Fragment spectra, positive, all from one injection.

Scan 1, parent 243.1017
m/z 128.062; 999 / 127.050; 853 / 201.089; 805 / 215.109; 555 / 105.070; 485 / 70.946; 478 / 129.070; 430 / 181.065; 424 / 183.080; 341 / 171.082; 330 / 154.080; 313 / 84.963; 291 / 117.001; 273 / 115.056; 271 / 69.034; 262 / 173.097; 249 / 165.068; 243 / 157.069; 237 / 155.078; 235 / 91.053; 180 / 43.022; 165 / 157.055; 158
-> Ion formula C15H15O3+; adduct and structure open. tR 2.5 min.

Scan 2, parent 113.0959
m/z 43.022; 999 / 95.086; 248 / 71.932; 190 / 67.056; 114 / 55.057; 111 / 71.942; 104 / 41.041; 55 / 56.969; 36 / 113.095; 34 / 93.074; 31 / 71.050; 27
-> Ion C7H13O+, likely [M+H]+ of C7H12O; structure open. Some main peaks are unassigned, so the spectrum may be mixed. tR 2.4 min.

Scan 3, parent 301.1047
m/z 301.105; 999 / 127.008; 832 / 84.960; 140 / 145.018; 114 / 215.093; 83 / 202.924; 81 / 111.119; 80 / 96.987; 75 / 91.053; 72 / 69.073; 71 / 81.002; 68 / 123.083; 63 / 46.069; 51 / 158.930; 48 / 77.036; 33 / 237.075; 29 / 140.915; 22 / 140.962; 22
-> Ion formula C15H18NaO5+; adduct and structure open. This ion alone may not settle the call. tR 2.5 min.

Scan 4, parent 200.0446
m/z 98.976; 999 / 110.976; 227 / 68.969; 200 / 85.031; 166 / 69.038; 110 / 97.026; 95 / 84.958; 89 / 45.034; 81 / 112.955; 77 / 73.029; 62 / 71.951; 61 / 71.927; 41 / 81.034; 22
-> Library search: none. No formula scored well. Low-mass fragments fit 45.034 C2H5O+. tR 0.8 min.

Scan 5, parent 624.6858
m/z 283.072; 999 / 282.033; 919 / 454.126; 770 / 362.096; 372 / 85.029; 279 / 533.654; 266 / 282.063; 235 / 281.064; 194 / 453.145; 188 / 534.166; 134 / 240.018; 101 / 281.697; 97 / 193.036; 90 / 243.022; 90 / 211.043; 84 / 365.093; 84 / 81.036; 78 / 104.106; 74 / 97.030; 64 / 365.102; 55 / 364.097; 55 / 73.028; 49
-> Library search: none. No formula scored well. Low-mass fragments fit 104.106 C5H14NO+, 97.030 C5H5O2+, 85.029 C4H5O2+. tR 0.7 min.

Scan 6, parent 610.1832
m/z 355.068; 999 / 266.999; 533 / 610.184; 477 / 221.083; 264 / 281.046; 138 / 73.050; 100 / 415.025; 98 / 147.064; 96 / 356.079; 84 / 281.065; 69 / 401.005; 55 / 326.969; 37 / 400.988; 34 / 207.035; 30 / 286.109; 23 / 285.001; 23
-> Reads as siloxane background ion. Confidence 0.95. tR 0.9 min.

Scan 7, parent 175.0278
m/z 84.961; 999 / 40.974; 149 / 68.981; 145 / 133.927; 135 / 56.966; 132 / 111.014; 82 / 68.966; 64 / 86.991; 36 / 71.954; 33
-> Reads as inorganic or metal-containing ion. Confidence 0.80. tR 1.0 min.

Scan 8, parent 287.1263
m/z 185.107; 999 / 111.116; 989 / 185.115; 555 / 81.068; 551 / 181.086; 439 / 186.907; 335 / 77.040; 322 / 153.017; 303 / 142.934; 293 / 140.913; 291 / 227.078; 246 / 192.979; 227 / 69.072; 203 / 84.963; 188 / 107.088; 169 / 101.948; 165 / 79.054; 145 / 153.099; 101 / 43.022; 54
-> Best ion formula, uncertain: C15H20NaO4+. This ion alone may not settle the call. tR 2.7 min.

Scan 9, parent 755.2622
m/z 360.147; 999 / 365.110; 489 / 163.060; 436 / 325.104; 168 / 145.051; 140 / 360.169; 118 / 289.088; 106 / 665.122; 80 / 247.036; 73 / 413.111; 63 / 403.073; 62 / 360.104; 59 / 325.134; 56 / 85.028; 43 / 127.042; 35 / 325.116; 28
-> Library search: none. Tentative formulas, best first: C42H40N2NaO10+ 0.08. tR 0.8 min.

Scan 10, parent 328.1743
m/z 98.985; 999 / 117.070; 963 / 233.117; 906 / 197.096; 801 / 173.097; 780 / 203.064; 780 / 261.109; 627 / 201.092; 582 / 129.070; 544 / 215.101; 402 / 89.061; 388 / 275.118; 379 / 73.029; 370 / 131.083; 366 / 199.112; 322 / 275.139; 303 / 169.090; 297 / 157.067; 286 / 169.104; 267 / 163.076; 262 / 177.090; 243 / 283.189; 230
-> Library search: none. No formula scored well. Low-mass fragments fit 129.070 C10H9+, 89.061 C4H9O2+, 73.029 C3H5O2+. Possible markers: 89.061 (polyethylene glycol unit). tR 2.7 min.

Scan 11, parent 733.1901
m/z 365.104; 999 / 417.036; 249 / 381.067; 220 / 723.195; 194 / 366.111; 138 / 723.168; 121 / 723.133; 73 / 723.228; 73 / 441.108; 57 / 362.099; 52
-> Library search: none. Tentative formulas, best first: C24H37N4O22+ 0.09. tR 0.7 min.

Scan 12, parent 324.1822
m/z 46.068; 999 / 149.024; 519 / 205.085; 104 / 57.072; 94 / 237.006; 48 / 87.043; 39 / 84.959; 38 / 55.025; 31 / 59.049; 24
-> Best ion formula, uncertain: C17H26NO5+. This spectrum alone may not be enough to confirm it. Some main peaks are unassigned, so the spectrum may be mixed. tR 2.5 min.

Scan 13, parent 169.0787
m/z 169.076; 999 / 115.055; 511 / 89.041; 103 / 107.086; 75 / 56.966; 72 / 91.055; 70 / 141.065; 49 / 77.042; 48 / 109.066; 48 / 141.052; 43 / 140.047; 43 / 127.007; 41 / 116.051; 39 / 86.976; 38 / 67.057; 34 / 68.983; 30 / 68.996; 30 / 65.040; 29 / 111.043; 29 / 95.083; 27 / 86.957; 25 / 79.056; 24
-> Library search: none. No formula scored well. Low-mass fragments fit 107.086 C8H11+, 91.055 C7H7+, 65.040 C5H5+. tR 2.5 min.

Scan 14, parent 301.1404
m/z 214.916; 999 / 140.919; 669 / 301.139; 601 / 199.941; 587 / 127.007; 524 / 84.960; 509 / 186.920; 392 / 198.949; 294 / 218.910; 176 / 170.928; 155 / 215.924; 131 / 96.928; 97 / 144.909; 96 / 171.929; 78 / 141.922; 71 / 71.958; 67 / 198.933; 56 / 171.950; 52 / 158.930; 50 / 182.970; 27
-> Best ion formula, uncertain: C16H22NaO4+. This ion alone may not settle the call. Some main peaks are unassigned, so the spectrum may be mixed. tR 0.6 min.

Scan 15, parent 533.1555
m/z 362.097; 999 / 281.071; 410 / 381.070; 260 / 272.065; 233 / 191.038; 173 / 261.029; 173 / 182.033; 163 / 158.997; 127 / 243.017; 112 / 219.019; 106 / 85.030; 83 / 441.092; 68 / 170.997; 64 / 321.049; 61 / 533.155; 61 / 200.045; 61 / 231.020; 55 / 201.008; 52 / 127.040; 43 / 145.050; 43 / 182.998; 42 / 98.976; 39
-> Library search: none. Tentative formulas, best first: C19H35O13P2+ 0.10. Low-mass fragments fit 85.030 C4H5O2+. tR 0.7 min.

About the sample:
Source given for the study: unidentified soil organisms
Mass spectrometer: TripleTOF 5600
Material: soil
Method: positive mode, TripleTOF 5600
Project: Nitrogen deposition soil samples
MassIVE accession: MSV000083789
